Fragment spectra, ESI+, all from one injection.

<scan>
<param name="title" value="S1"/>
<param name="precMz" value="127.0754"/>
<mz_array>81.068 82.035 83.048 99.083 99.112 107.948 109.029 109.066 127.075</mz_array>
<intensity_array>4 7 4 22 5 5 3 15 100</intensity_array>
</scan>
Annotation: Tentative composition C7H11O2+. This scan alone may not settle the call. RT = 51 s

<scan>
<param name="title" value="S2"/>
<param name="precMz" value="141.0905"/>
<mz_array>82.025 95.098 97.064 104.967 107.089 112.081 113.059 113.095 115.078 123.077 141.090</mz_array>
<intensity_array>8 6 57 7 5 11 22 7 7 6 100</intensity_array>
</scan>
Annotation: Ion formula C8H13O2+; adduct and structure open. This scan alone may not settle the call. RT = 53 s

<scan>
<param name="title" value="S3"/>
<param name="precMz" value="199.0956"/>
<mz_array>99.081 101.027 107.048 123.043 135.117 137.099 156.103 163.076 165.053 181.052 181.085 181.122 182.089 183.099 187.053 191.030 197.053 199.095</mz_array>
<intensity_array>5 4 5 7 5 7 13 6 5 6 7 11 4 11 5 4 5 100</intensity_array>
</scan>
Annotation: Losses from the precursor: H2O to 181.085, 2 H2O to 163.076. RT = 53 s

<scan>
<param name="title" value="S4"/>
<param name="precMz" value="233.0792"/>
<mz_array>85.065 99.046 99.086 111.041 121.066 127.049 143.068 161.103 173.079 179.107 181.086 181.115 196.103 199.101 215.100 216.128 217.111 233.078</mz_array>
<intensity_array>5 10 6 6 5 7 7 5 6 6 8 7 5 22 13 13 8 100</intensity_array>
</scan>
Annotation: Tentative composition C11H14NaO4+. This spectrum alone may not be enough to confirm it. RT = 53 s

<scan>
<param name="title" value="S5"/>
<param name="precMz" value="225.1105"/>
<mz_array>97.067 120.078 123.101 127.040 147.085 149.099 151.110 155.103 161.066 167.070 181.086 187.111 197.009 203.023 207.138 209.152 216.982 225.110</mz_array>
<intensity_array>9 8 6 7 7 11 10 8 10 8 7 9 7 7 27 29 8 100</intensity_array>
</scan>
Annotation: Tentative composition C10H18NaO4+. This scan alone may not settle the call. RT = 56 s

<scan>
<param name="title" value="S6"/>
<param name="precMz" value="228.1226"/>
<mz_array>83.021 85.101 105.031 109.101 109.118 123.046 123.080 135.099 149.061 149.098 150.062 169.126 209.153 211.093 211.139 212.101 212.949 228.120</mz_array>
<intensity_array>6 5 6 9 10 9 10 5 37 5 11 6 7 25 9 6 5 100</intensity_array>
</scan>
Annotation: Low-mass fragments fit 149.098 C10H13O+, 109.101 C8H13+, 85.101 C6H13+. RT = 57 s

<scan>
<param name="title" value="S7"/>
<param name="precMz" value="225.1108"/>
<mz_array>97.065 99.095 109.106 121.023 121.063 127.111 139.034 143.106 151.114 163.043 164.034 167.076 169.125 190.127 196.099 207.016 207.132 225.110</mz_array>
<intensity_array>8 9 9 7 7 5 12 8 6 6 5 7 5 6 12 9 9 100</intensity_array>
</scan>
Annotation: Tentative composition C10H18NaO4+. This scan alone may not settle the call. RT = 57 s

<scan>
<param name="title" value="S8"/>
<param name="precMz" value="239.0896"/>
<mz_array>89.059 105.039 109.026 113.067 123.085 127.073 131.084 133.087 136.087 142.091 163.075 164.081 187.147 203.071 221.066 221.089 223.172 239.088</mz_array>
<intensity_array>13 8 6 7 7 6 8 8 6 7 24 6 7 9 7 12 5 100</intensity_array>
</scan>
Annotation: Tentative composition C10H16NaO5+. Another ion of the same compound would help confirm this. RT = 59 s

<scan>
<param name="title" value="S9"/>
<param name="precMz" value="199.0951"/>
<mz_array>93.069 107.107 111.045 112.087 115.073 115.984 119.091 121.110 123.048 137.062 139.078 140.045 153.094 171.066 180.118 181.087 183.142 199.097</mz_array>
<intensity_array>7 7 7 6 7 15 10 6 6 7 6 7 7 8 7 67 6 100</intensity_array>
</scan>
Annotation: Ion formula C10H15O4+; adduct and structure open. This scan alone may not settle the call. (p = 0.94). RT = 59 s.
Peak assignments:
93.069 C7H9+
111.045 C6H7O2+
171.066 C8H11O4+
181.087 C10H13O3+
199.097 C10H15O4+ (precursor)

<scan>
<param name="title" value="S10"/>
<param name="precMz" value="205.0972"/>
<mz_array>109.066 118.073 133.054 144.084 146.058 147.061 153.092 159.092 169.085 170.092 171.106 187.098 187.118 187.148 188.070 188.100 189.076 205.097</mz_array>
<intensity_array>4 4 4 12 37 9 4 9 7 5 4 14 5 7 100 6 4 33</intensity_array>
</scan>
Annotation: Ion C11H13N2O2+, likely [M+H]+ of C11H12N2O2; structure open. This scan alone may not settle the call. (p = 0.78). RT = 63 s.
Peak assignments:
159.092 C10H11N2+
188.070 C11H10NO2+
205.097 C11H13N2O2+ (precursor)
Candidates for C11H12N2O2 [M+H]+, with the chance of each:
0.12 2-(1H-indol-3-ylmethylamino)acetic acid, O=C(O)CNCc1c[nH]c2ccccc12
0.03 Tryptophan, NC(Cc1c[nH]c2ccccc12)C(=O)O
0.85 not listed

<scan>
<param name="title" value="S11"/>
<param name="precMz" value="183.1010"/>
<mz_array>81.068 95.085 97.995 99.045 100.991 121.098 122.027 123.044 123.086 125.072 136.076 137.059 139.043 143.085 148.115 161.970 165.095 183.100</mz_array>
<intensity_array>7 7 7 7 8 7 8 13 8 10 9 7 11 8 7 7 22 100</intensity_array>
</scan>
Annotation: Losses from the precursor: C2H6O to 137.059. RT = 63 s

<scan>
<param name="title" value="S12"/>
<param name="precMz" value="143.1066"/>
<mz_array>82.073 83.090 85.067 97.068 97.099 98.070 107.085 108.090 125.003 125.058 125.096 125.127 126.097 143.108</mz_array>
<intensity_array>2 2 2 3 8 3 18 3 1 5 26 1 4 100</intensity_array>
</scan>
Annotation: Ion C8H15O2+, likely [M+H]+ of C8H14O2; structure open. This scan alone may not settle the call. (p = 0.74). RT = 66 s.
Peak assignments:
107.085 C8H11+
125.096 C8H13O+
143.108 C8H15O2+ (precursor)

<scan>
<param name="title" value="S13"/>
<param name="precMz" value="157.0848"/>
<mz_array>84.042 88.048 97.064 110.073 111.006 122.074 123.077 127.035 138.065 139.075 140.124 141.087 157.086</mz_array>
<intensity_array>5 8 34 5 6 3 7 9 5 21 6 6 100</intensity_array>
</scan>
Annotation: Tentative composition C8H13O3+. This scan alone may not settle the call. (p = 0.67). RT = 68 s.
Peak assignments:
97.064 C6H9O+
139.075 C8H11O2+
157.086 C8H13O3+ (precursor)
Candidates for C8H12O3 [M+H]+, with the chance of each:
0.05 4-methoxy-1-methyl-7-oxabicyclo[4.1.0]heptan-2-one, COC1CC(=O)C2(C)OC2C1
0.04 [(1R,5S)-5-hydroxycyclohex-3-en-1-yl] acetate, CC(=O)OC1CC=CC(O)C1
0.04 (3-methyl-2-oxocyclopentyl) acetate, CC(=O)OC1CCC(C)C1=O
0.87 not listed

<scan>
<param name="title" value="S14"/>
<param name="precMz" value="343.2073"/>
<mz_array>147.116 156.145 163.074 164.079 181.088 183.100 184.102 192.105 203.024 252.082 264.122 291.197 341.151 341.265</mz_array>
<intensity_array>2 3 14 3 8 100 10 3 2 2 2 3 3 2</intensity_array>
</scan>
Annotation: Ion formula C16H32NaO6+; adduct and structure open. This scan alone may not settle the call. (p = 0.94). RT = 70 s.
Peak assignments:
181.088 C10H13O3+
183.100 C8H16NaO3+

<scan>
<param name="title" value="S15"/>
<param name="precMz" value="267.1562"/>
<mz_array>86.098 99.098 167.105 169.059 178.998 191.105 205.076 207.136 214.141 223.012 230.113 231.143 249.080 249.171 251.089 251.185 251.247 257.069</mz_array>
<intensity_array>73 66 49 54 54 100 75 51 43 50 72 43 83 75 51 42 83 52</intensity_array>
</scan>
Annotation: Losses from the precursor: C2H4O2 to 207.136. RT = 70 s

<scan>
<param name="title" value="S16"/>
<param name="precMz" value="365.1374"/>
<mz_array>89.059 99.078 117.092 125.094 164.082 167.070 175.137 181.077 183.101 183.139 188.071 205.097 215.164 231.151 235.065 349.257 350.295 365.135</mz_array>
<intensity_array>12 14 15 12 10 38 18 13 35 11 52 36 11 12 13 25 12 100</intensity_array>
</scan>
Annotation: Tentative composition C20H22NaO5+. Another ion of the same compound would help confirm this. RT = 71 s

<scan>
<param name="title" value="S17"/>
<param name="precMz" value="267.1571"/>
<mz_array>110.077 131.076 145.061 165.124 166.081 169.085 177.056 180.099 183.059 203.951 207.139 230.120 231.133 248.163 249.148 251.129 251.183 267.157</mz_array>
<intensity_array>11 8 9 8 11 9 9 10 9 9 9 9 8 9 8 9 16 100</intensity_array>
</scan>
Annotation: Losses from the precursor: H2O to 249.148. RT = 72 s

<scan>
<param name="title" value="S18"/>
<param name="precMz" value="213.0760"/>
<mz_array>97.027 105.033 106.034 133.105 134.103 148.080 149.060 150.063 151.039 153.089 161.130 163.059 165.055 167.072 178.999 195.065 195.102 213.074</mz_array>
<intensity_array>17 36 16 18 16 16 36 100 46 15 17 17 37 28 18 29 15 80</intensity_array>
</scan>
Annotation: Losses from the precursor: H2O to 195.065, CH2O2 to 167.072, CH2O2 + H2O to 149.060. RT = 73 s

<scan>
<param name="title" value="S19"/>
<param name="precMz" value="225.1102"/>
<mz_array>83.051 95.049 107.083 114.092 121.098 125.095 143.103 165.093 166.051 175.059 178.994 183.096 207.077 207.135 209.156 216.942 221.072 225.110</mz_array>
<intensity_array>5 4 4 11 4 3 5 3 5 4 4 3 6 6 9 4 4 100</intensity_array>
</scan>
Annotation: Tentative composition C10H18NaO4+. This scan alone may not settle the call. RT = 75 s

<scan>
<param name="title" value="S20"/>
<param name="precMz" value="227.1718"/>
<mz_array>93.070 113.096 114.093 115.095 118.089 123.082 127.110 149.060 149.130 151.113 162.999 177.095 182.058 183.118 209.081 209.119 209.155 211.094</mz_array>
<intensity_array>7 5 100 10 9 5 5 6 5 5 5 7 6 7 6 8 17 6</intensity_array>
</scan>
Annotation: No confident match or formula. RT = 77 s

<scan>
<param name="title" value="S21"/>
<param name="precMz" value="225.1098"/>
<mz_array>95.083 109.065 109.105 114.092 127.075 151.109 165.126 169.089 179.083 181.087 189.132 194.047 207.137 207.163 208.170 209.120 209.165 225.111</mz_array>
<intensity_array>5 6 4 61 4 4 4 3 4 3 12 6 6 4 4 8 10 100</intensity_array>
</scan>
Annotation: Tentative composition C10H18NaO4+. This scan alone may not settle the call. RT = 79 s

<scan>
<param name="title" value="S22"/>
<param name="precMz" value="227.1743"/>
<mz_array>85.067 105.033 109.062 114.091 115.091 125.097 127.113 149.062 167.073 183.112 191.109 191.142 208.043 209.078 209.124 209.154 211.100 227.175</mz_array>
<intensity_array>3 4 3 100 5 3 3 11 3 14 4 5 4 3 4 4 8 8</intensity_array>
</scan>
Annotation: Tentative composition C12H23N2O2+. This spectrum alone may not be enough to confirm it. (p = 0.65). RT = 80 s.
Peak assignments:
105.033 C7H5O+
114.091 C6H12NO+
183.112 C9H15N2O2+
227.175 C12H23N2O2+ (precursor)

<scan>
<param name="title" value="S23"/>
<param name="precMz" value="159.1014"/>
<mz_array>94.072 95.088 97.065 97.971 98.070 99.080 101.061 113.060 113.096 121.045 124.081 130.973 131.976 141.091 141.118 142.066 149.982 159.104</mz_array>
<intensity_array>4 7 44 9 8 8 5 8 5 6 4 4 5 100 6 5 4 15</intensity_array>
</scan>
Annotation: Ion C8H15O3+, likely [M+H]+ of C8H14O3; structure open. This scan alone may not settle the call. (p = 0.92). RT = 87 s.
Peak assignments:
97.065 C6H9O+
99.080 C6H11O+
101.061 C5H9O2+
113.060 C6H9O2+
113.096 C7H13O+
141.091 C8H13O2+

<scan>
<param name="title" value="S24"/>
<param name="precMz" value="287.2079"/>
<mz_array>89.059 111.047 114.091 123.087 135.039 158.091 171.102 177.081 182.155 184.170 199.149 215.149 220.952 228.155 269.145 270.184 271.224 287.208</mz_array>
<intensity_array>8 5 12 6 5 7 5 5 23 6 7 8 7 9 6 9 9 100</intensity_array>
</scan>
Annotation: Unassigned. RT = 89 s

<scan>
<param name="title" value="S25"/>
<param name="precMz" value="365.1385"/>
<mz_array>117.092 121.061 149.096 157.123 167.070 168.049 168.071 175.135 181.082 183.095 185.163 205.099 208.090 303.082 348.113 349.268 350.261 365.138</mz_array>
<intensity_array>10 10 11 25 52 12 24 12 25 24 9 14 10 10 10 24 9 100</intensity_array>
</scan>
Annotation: Losses from the precursor: NH3 to 348.113. Low-mass fragments fit 117.092 C6H13O2+. RT = 89 s

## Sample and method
Organism listed for the study: Homo sapiens
Mass spectrometer: maXis
Preparation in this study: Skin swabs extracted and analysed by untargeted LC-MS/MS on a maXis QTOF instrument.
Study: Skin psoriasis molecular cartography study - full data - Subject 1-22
Tags: Skin, Psoriasis
MassIVE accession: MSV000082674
